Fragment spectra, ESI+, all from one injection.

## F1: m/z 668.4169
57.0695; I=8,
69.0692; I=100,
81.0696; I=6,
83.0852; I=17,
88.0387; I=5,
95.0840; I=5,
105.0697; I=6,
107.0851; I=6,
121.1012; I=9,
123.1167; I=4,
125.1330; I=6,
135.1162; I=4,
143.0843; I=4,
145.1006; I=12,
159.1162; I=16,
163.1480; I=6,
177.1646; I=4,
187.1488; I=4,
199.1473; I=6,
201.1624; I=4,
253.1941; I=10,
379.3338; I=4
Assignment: Low-mass fragments fit 163.1480 C12H19+, 159.1162 C12H15+, 145.1006 C11H13+, 125.1330 C9H17+, 121.1012 C9H13+, 107.0851 C8H11+, 105.0697 C8H9+, 83.0852 C6H11+, 81.0696 C6H9+, 69.0692 C5H9+, 57.0695 C4H9+. Formula candidates: C32H63NO11P+ 0.20; C39H58NO8+ 0.15. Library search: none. Retention time: 565 s.

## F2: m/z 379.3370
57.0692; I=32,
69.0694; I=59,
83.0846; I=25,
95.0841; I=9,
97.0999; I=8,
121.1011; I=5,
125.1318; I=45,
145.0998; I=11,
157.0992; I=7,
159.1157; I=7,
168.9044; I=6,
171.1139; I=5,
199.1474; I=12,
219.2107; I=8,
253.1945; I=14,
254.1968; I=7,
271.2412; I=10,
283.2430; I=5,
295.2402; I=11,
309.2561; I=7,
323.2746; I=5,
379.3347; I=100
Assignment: [M+H-H2O]+ of C28H44O; best candidate, uncertain: Ergosterol, CC(C)C(C)C=CC(C)C1CCC2C3=CC=C4CC(O)CCC4(C)C3CCC21C. Retention time: 566 s.
Possible structures for C28H44O [M+H-H2O]+ (probability): 0.70 Ergosterol, CC(C)C(C)C=CC(C)C1CCC2C3=CC=C4CC(O)CCC4(C)C3CCC21C; 0.30 none of these
Peak assignments: m/z 379.3347 precursor; m/z 309.2561 C23H33+ (loss of C5H10); m/z 295.2402 C22H31+ (loss of C6H12); m/z 283.2430 C21H31+ (loss of C7H12); m/z 271.2412 C20H31+ (loss of C8H12); m/z 253.1945 C19H25+ (loss of C9H18); m/z 219.2107 C16H27+ (loss of C12H16); m/z 199.1474 C15H19+ (loss of C13H24); m/z 159.1157 C12H15+; m/z 145.0998 C11H13+; m/z 125.1318 C9H17+; m/z 121.1011 C9H13+; m/z 97.0999 C7H13+; m/z 95.0841 C7H11+; m/z 83.0846 C6H11+; m/z 69.0694 C5H9+; m/z 57.0692 C4H9+

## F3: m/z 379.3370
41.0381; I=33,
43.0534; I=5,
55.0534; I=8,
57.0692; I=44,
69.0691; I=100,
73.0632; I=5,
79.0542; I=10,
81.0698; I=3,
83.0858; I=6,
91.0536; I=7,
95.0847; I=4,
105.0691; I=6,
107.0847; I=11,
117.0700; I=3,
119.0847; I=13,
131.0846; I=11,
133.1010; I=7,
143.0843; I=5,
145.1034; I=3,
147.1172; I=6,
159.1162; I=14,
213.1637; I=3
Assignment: The ion is C28H43+. Likely class: Steroids and steroid derivatives. This scan alone may not settle the call. Retention time: 566 s.
Possible structures (probability): 0.23 Ergosterol, CC(C)C(C)C=CC(C)C1CCC2C3=CC=C4CC(O)CCC4(C)C3CCC21C as [M+H-H2O]+; 0.07 CC(C)C(C)C=CC(C)C1CCC2C3C(O)C=C4CC(O)CCC4(C)C3CCC12C as [M+H-2H2O]+; 0.04 CC1=C(C=CC2=CCCC3(C)C2CCC3C(C)C=CC(C)C(C)C)CC(O)CC1 as [M+H-H2O]+; 0.03 ergosta-7,22-diene-3beta,6beta-diol, CC(C)C(C)C=CC(C)C1CCC2C3=CC(O)C4CC(O)CCC4(C)C3CCC21C as [M+H-2H2O]+; 0.63 none of these
Peak assignments: m/z 159.1162 C12H15+; m/z 147.1172 C11H15+; m/z 143.0843 C11H11+; m/z 133.1010 C10H13+; m/z 131.0846 C10H11+; m/z 119.0847 C9H11+; m/z 107.0847 C8H11+; m/z 105.0691 C8H9+; m/z 91.0536 C7H7+; m/z 83.0858 C6H11+; m/z 79.0542 C6H7+; m/z 69.0691 C5H9+; m/z 57.0692 C4H9+; m/z 55.0534 C4H7+; m/z 43.0534 C3H7+; m/z 41.0381 C3H5+

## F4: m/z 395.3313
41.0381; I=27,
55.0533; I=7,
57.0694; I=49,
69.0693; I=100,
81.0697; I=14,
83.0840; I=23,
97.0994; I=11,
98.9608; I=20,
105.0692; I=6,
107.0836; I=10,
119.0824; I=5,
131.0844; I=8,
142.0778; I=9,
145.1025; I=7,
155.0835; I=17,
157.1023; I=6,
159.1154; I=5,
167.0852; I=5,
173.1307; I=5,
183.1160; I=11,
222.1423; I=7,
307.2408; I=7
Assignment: Ion C28H43O+, likely [M+H]+ of C28H42O; structure open. Retention time: 567 s.
Possible structures (probability): 0.30 CC(C)C(C)C=CC(C)C1CC=C2C3=C(CCC21C)C1(C)CCC(O)CC1=CC3 as [M+H]+; 0.08 Cc1c2c(cc3c1CCC1(C)C3CCC1C(C)C=CC(C)C(C)C)CC(O)CC2 as [M+H]+; 0.05 Cerevisterol, CC(C)C(C)C=CC(C)C1CCC2C3=CC(O)C4(O)CC(O)CCC4(C)C3CCC21C as [M+H-2H2O]+; 0.57 none of these
Peak assignments: m/z 307.2408 C23H31+ (loss of C5H12O); m/z 183.1160 C14H15+; m/z 173.1307 C13H17+; m/z 167.0852 C13H11+; m/z 159.1154 C12H15+; m/z 131.0844 C10H11+; m/z 105.0692 C8H9+; m/z 83.0840 C6H11+; m/z 81.0697 C6H9+; m/z 69.0693 C5H9+; m/z 57.0694 C4H9+; m/z 55.0533 C4H7+; m/z 41.0381 C3H5+

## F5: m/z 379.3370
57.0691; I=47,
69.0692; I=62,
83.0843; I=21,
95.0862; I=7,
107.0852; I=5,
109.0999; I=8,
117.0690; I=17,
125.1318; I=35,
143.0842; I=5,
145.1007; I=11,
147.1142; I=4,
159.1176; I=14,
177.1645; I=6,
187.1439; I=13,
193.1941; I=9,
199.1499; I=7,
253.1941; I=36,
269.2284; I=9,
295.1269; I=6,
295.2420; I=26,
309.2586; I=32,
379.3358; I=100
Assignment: [M+H-H2O]+ of C28H44O; best candidate, uncertain: Ergosterol, CC(C)C(C)C=CC(C)C1CCC2C3=CC=C4CC(O)CCC4(C)C3CCC21C. Likely class: Steroids and steroid derivatives. Retention time: 567 s.
Possible structures for C28H44O [M+H-H2O]+ (probability): 0.70 Ergosterol, CC(C)C(C)C=CC(C)C1CCC2C3=CC=C4CC(O)CCC4(C)C3CCC21C; 0.30 none of these
Peak assignments: m/z 379.3358 precursor; m/z 309.2586 C23H33+ (loss of C5H10); m/z 295.2420 C22H31+ (loss of C6H12); m/z 253.1941 C19H25+ (loss of C9H18); m/z 193.1941 C14H25+ (loss of C14H18); m/z 145.1007 C11H13+; m/z 143.0842 C11H11+; m/z 125.1318 C9H17+; m/z 117.0690 C9H9+; m/z 109.0999 C8H13+; m/z 107.0852 C8H11+; m/z 95.0862 C7H11+; m/z 83.0843 C6H11+; m/z 69.0692 C5H9+; m/z 57.0691 C4H9+

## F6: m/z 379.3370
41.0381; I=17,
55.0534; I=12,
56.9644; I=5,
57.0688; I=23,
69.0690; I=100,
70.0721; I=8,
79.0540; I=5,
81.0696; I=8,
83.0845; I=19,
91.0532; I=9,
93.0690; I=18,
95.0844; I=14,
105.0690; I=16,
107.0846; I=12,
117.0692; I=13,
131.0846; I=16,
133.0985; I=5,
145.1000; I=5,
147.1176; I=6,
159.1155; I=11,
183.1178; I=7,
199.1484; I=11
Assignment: The ion is C28H43+. This scan alone may not settle the call. Retention time: 568 s.
Possible structures (probability): 0.23 Ergosterol, CC(C)C(C)C=CC(C)C1CCC2C3=CC=C4CC(O)CCC4(C)C3CCC21C as [M+H-H2O]+; 0.07 CC(C)C(C)C=CC(C)C1CCC2C3C(O)C=C4CC(O)CCC4(C)C3CCC12C as [M+H-2H2O]+; 0.04 CC1=C(C=CC2=CCCC3(C)C2CCC3C(C)C=CC(C)C(C)C)CC(O)CC1 as [M+H-H2O]+; 0.03 ergosta-7,22-diene-3beta,6beta-diol, CC(C)C(C)C=CC(C)C1CCC2C3=CC(O)C4CC(O)CCC4(C)C3CCC21C as [M+H-2H2O]+; 0.63 none of these
Peak assignments: m/z 199.1484 C15H19+ (loss of C13H24); m/z 159.1155 C12H15+; m/z 145.1000 C11H13+; m/z 131.0846 C10H11+; m/z 117.0692 C9H9+; m/z 107.0846 C8H11+; m/z 105.0690 C8H9+; m/z 95.0844 C7H11+; m/z 93.0690 C7H9+; m/z 91.0532 C7H7+; m/z 83.0845 C6H11+; m/z 81.0696 C6H9+; m/z 79.0540 C6H7+; m/z 69.0690 C5H9+; m/z 57.0688 C4H9+; m/z 55.0534 C4H7+; m/z 41.0381 C3H5+

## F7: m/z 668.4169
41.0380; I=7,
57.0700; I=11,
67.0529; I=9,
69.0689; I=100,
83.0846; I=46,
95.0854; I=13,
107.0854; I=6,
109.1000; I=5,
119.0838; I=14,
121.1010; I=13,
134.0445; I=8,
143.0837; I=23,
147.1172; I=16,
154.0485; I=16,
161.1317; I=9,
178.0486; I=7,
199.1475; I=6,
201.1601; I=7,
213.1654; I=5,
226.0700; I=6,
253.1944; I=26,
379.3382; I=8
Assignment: Low-mass fragments fit 161.1317 C12H17+, 147.1172 C11H15+, 121.1010 C9H13+, 107.0854 C8H11+, 95.0854 C7H11+, 83.0846 C6H11+, 69.0689 C5H9+, 57.0700 C4H9+, 41.0380 C3H5+. Formula: undetermined. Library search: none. Retention time: 568 s.

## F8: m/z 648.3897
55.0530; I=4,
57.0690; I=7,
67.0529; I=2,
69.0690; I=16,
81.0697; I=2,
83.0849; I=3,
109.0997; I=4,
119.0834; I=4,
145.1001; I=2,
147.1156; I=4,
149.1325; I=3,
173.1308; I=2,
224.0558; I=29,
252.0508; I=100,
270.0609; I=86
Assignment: Low-mass fragments fit 69.0690 C5H9+, 57.0690 C4H9+. Formula candidates: C39H54NO7+ 0.09. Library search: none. Retention time: 568 s.

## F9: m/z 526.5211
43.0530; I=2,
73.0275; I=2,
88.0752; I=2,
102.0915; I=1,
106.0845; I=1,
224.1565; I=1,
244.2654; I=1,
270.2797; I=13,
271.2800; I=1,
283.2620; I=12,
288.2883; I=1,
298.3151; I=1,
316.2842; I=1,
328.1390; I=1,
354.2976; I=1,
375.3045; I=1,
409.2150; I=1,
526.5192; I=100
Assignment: Ion C33H68NO3+, likely [M+H]+ of C33H67NO3; structure open. Retention time: 570 s.
Peak assignments: m/z 526.5192 precursor; m/z 316.2842 C18H38NO3+; m/z 288.2883 C17H38NO2+; m/z 283.2620 C18H35O2+; m/z 270.2797 C17H36NO+; m/z 102.0915 C5H12NO+; m/z 88.0752 C4H10NO+; m/z 73.0275 C3H5O2+; m/z 43.0530 C3H7+

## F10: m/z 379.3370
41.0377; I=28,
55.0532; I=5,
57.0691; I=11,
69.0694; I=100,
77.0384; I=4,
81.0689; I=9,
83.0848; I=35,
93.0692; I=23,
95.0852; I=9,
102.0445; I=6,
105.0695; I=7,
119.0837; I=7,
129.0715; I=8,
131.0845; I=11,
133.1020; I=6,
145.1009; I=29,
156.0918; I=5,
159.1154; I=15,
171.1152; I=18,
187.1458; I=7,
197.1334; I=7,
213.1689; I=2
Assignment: The ion is C28H43+. This scan alone may not settle the call. Retention time: 570 s.
Possible structures (probability): 0.23 Ergosterol, CC(C)C(C)C=CC(C)C1CCC2C3=CC=C4CC(O)CCC4(C)C3CCC21C as [M+H-H2O]+; 0.07 CC(C)C(C)C=CC(C)C1CCC2C3C(O)C=C4CC(O)CCC4(C)C3CCC12C as [M+H-2H2O]+; 0.04 CC1=C(C=CC2=CCCC3(C)C2CCC3C(C)C=CC(C)C(C)C)CC(O)CC1 as [M+H-H2O]+; 0.03 ergosta-7,22-diene-3beta,6beta-diol, CC(C)C(C)C=CC(C)C1CCC2C3=CC(O)C4CC(O)CCC4(C)C3CCC21C as [M+H-2H2O]+; 0.63 none of these
Peak assignments: m/z 171.1152 C13H15+; m/z 159.1154 C12H15+; m/z 145.1009 C11H13+; m/z 131.0845 C10H11+; m/z 105.0695 C8H9+; m/z 95.0852 C7H11+; m/z 93.0692 C7H9+; m/z 83.0848 C6H11+; m/z 81.0689 C6H9+; m/z 77.0384 C6H5+; m/z 69.0694 C5H9+; m/z 57.0691 C4H9+; m/z 55.0532 C4H7+; m/z 41.0377 C3H5+

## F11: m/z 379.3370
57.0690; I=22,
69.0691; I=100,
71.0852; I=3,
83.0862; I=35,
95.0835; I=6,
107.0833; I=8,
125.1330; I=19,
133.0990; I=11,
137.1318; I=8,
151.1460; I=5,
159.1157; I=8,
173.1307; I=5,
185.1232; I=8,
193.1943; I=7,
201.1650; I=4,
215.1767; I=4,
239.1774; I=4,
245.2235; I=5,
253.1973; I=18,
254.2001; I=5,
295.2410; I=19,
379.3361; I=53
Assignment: [M+H-H2O]+ of C28H44O; best candidate, uncertain: Ergosterol, CC(C)C(C)C=CC(C)C1CCC2C3=CC=C4CC(O)CCC4(C)C3CCC21C. Retention time: 571 s.
Possible structures for C28H44O [M+H-H2O]+ (probability): 0.70 Ergosterol, CC(C)C(C)C=CC(C)C1CCC2C3=CC=C4CC(O)CCC4(C)C3CCC21C; 0.30 none of these
Peak assignments: m/z 379.3361 precursor; m/z 295.2410 C22H31+ (loss of C6H12); m/z 239.1774 C18H23+ (loss of C10H20); m/z 193.1943 C14H25+ (loss of C14H18); m/z 173.1307 C13H17+; m/z 159.1157 C12H15+; m/z 137.1318 C10H17+; m/z 125.1330 C9H17+; m/z 83.0862 C6H11+; m/z 69.0691 C5H9+; m/z 57.0690 C4H9+

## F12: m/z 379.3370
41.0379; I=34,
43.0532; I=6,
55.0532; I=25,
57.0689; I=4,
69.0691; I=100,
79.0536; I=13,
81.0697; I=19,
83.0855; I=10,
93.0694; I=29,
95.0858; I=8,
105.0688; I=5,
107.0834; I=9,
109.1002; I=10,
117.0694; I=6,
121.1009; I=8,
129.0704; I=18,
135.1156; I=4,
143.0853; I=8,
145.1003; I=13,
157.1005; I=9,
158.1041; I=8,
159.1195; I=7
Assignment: The ion is C28H43+. This scan alone may not settle the call. Retention time: 572 s.
Possible structures (probability): 0.23 Ergosterol, CC(C)C(C)C=CC(C)C1CCC2C3=CC=C4CC(O)CCC4(C)C3CCC21C as [M+H-H2O]+; 0.07 CC(C)C(C)C=CC(C)C1CCC2C3C(O)C=C4CC(O)CCC4(C)C3CCC12C as [M+H-2H2O]+; 0.04 CC1=C(C=CC2=CCCC3(C)C2CCC3C(C)C=CC(C)C(C)C)CC(O)CC1 as [M+H-H2O]+; 0.03 ergosta-7,22-diene-3beta,6beta-diol, CC(C)C(C)C=CC(C)C1CCC2C3=CC(O)C4CC(O)CCC4(C)C3CCC21C as [M+H-2H2O]+; 0.63 none of these
Peak assignments: m/z 157.1005 C12H13+; m/z 145.1003 C11H13+; m/z 143.0853 C11H11+; m/z 135.1156 C10H15+; m/z 129.0704 C10H9+; m/z 121.1009 C9H13+; m/z 117.0694 C9H9+; m/z 109.1002 C8H13+; m/z 105.0688 C8H9+; m/z 95.0858 C7H11+; m/z 93.0694 C7H9+; m/z 83.0855 C6H11+; m/z 81.0697 C6H9+; m/z 79.0536 C6H7+; m/z 69.0691 C5H9+; m/z 55.0532 C4H7+; m/z 43.0532 C3H7+; m/z 41.0379 C3H5+

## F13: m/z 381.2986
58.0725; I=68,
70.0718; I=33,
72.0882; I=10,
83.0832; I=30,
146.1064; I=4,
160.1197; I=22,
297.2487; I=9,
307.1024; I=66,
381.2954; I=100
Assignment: Ion formula probably C21H42NaO4+. Another ion of the same compound would help confirm this. Some main peaks are unassigned, so the spectrum may be mixed. Retention time: 572 s.

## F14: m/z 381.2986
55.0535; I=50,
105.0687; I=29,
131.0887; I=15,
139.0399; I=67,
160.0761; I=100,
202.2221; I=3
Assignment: Ion formula probably C21H42NaO4+. Another ion of the same compound would help confirm this. Retention time: 572 s.

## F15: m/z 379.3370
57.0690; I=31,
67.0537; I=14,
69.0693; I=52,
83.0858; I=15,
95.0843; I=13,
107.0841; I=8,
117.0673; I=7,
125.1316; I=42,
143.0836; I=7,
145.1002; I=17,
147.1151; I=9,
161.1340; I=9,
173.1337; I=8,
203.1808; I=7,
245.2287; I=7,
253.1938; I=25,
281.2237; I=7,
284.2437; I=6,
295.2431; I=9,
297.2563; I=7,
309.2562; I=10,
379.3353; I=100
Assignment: [M+H-H2O]+ of C28H44O; best candidate, uncertain: Ergosterol, CC(C)C(C)C=CC(C)C1CCC2C3=CC=C4CC(O)CCC4(C)C3CCC21C. Likely class: Steroids and steroid derivatives. Retention time: 574 s.
Possible structures for C28H44O [M+H-H2O]+ (probability): 0.69 Ergosterol, CC(C)C(C)C=CC(C)C1CCC2C3=CC=C4CC(O)CCC4(C)C3CCC21C; 0.31 none of these
Peak assignments: m/z 379.3353 precursor; m/z 309.2562 C23H33+ (loss of C5H10); m/z 297.2563 C22H33+ (loss of C6H10); m/z 281.2237 C21H29+ (loss of C7H14); m/z 253.1938 C19H25+ (loss of C9H18); m/z 147.1151 C11H15+; m/z 145.1002 C11H13+; m/z 125.1316 C9H17+; m/z 107.0841 C8H11+; m/z 95.0843 C7H11+; m/z 83.0858 C6H11+; m/z 69.0693 C5H9+; m/z 67.0537 C5H7+; m/z 57.0690 C4H9+

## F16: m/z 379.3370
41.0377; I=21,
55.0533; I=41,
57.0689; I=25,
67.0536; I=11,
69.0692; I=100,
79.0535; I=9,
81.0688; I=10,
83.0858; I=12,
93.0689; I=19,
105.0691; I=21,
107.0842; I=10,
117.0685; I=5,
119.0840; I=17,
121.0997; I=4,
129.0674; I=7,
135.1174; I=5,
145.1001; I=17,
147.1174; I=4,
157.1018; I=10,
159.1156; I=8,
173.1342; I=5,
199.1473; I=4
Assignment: The ion is C28H43+. Likely class: Steroids and steroid derivatives. This scan alone may not settle the call. Retention time: 574 s.
Possible structures (probability): 0.23 Ergosterol, CC(C)C(C)C=CC(C)C1CCC2C3=CC=C4CC(O)CCC4(C)C3CCC21C as [M+H-H2O]+; 0.07 CC(C)C(C)C=CC(C)C1CCC2C3C(O)C=C4CC(O)CCC4(C)C3CCC12C as [M+H-2H2O]+; 0.04 CC1=C(C=CC2=CCCC3(C)C2CCC3C(C)C=CC(C)C(C)C)CC(O)CC1 as [M+H-H2O]+; 0.03 ergosta-7,22-diene-3beta,6beta-diol, CC(C)C(C)C=CC(C)C1CCC2C3=CC(O)C4CC(O)CCC4(C)C3CCC21C as [M+H-2H2O]+; 0.63 none of these
Peak assignments: m/z 199.1473 C15H19+ (loss of C13H24); m/z 159.1156 C12H15+; m/z 147.1174 C11H15+; m/z 145.1001 C11H13+; m/z 135.1174 C10H15+; m/z 121.0997 C9H13+; m/z 119.0840 C9H11+; m/z 117.0685 C9H9+; m/z 107.0842 C8H11+; m/z 105.0691 C8H9+; m/z 93.0689 C7H9+; m/z 83.0858 C6H11+; m/z 81.0688 C6H9+; m/z 79.0535 C6H7+; m/z 69.0692 C5H9+; m/z 67.0536 C5H7+; m/z 57.0689 C4H9+; m/z 55.0533 C4H7+; m/z 41.0377 C3H5+

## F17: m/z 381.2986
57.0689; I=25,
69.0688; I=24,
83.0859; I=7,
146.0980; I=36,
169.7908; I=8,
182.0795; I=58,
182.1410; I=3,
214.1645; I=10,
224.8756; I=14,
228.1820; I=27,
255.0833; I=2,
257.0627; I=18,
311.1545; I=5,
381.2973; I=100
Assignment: Low-mass fragments fit 83.0859 C6H11+, 69.0688 C5H9+, 57.0689 C4H9+. Formula: undetermined. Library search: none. Retention time: 575 s.

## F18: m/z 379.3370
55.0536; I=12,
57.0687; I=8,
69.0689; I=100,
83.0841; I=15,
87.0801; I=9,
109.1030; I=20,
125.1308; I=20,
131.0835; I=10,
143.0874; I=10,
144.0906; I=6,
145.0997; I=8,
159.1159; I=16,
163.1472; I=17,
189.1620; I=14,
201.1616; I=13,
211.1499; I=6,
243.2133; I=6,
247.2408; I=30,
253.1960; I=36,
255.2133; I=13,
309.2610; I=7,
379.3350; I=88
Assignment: Ion formula probably C28H43+. Retention time: 582 s.
Peak assignments: m/z 379.3350 precursor; m/z 247.2408 C18H31+ (loss of C10H12); m/z 201.1616 C15H21+ (loss of C13H22); m/z 189.1620 C14H21+ (loss of C14H22); m/z 163.1472 C12H19+; m/z 159.1159 C12H15+; m/z 145.0997 C11H13+; m/z 125.1308 C9H17+; m/z 83.0841 C6H11+; m/z 69.0689 C5H9+; m/z 57.0687 C4H9+; m/z 55.0536 C4H7+

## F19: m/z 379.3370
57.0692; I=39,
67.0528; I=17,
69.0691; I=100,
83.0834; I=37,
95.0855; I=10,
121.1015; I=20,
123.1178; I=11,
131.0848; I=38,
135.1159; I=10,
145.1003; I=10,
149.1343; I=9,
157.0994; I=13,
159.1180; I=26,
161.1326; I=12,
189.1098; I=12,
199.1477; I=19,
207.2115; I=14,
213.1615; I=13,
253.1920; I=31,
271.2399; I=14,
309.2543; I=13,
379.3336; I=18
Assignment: Ion formula probably C28H43+. Retention time: 582 s.
Peak assignments: m/z 379.3336 precursor; m/z 309.2543 C23H33+ (loss of C5H10); m/z 271.2399 C20H31+ (loss of C8H12); m/z 213.1615 C16H21+ (loss of C12H22); m/z 207.2115 C15H27+ (loss of C13H16); m/z 199.1477 C15H19+ (loss of C13H24); m/z 161.1326 C12H17+; m/z 157.0994 C12H13+; m/z 145.1003 C11H13+; m/z 135.1159 C10H15+; m/z 131.0848 C10H11+; m/z 121.1015 C9H13+; m/z 95.0855 C7H11+; m/z 69.0691 C5H9+; m/z 67.0528 C5H7+; m/z 57.0692 C4H9+

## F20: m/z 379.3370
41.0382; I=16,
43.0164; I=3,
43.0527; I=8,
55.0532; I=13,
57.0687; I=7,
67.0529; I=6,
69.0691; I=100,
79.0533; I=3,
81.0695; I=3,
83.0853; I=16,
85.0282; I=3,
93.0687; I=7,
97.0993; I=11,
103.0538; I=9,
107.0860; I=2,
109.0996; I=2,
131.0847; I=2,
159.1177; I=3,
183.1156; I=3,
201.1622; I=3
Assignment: The ion is C28H43+. Likely class: Steroids and steroid derivatives. This scan alone may not settle the call. Retention time: 582 s.
Possible structures (probability): 0.23 Ergosterol, CC(C)C(C)C=CC(C)C1CCC2C3=CC=C4CC(O)CCC4(C)C3CCC21C as [M+H-H2O]+; 0.07 CC(C)C(C)C=CC(C)C1CCC2C3C(O)C=C4CC(O)CCC4(C)C3CCC12C as [M+H-2H2O]+; 0.04 CC1=C(C=CC2=CCCC3(C)C2CCC3C(C)C=CC(C)C(C)C)CC(O)CC1 as [M+H-H2O]+; 0.03 ergosta-7,22-diene-3beta,6beta-diol, CC(C)C(C)C=CC(C)C1CCC2C3=CC(O)C4CC(O)CCC4(C)C3CCC21C as [M+H-2H2O]+; 0.63 none of these
Peak assignments: m/z 103.0538 C8H7+; m/z 93.0687 C7H9+; m/z 83.0853 C6H11+; m/z 69.0691 C5H9+; m/z 67.0529 C5H7+; m/z 57.0687 C4H9+; m/z 55.0532 C4H7+; m/z 41.0382 C3H5+

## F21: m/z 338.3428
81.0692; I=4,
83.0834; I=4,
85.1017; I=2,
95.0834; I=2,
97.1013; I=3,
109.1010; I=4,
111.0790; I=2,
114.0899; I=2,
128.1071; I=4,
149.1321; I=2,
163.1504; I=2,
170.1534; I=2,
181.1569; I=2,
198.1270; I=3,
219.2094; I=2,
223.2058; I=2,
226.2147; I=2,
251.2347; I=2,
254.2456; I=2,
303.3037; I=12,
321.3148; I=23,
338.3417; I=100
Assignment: A weak lead: FA 22:1 amide, C22H43NO, [M+H]+. Retention time: 583 s.
Peak assignments: m/z 338.3417 precursor; m/z 321.3148 C22H41O+ (loss of NH3); m/z 303.3037 C22H39+ (loss of H2O + NH3); m/z 254.2456 C16H32NO+ (loss of C6H12); m/z 251.2347 C17H31O+ (loss of C5H13N); m/z 226.2147 C14H28NO+ (loss of C8H16); m/z 223.2058 C15H27O+ (loss of C7H17N); m/z 181.1569 C12H21O+ (loss of C10H23N); m/z 170.1534 C10H20NO+ (loss of C12H24); m/z 149.1321 C11H17+ (loss of C11H27NO); m/z 128.1071 C7H14NO+; m/z 114.0899 C6H12NO+; m/z 111.0790 C7H11O+; m/z 109.1010 C8H13+; m/z 97.1013 C7H13+; m/z 85.1017 C6H13+; m/z 81.0692 C6H9+

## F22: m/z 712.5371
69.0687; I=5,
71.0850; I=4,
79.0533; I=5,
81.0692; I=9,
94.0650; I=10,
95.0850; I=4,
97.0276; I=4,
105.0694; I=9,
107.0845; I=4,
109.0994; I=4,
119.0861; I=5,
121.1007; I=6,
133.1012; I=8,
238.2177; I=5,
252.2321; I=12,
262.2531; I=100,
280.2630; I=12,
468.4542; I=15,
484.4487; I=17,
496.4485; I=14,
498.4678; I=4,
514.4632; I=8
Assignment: Likely the lipid HexCer 34:3;O3 (C40H73NO9, [M+H]+). Retention time: 584 s.
Peak assignments: m/z 514.4632 C34H60NO2+ (loss of C6H14O7); m/z 484.4487 C33H58NO+; m/z 468.4542 C33H58N+; m/z 280.2630 C18H34NO+; m/z 262.2531 C18H32N+; m/z 252.2321 C16H30NO+; m/z 133.1012 C10H13+; m/z 121.1007 C9H13+; m/z 119.0861 C9H11+; m/z 107.0845 C8H11+; m/z 105.0694 C8H9+; m/z 94.0650 C6H8N+; m/z 81.0692 C6H9+; m/z 79.0533 C6H7+; m/z 69.0687 C5H9+

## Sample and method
The study covers: Aspergillus parvulus, Aspergillus christenseniae, Talaromyces islandicus, Penicillium cf. griseofulvum
Instrument: 6545 Q-TOF LC/MS
Data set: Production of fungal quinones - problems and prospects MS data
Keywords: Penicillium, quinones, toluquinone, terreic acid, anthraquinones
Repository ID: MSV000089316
